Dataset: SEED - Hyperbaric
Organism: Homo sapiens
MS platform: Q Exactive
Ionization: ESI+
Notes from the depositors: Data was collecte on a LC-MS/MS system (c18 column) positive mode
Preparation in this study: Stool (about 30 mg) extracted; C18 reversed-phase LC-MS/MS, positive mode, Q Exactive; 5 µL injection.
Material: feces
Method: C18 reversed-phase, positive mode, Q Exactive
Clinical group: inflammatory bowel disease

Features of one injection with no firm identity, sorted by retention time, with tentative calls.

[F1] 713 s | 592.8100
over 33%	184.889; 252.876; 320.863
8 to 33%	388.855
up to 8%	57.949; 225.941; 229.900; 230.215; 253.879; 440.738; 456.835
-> Reads as inorganic or metal-containing ion.

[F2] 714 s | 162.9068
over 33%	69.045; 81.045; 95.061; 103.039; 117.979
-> Reads as inorganic or metal-containing ion. A better scan would help confirm this.

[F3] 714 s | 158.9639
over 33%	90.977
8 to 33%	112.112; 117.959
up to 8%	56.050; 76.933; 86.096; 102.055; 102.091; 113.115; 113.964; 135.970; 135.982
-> Reads as inorganic or metal-containing ion.

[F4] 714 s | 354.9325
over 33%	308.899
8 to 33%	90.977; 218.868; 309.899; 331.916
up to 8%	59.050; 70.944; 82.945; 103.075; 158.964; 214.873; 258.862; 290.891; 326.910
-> Reads as inorganic or metal-containing ion.

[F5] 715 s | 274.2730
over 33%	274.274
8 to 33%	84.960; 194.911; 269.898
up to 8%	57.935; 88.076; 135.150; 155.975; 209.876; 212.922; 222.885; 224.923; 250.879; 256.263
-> Tentative composition C16H36NO2+. A better scan would help confirm this.

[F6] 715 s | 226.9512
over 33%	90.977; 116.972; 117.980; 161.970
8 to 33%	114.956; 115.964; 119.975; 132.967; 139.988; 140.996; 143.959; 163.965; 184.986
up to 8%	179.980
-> Reads as inorganic or metal-containing ion.

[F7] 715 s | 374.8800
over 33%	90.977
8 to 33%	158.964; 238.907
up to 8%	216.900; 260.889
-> Reads as inorganic or metal-containing ion.

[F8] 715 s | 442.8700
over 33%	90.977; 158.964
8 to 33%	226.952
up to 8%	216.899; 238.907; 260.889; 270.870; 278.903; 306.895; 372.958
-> Reads as inorganic or metal-containing ion.
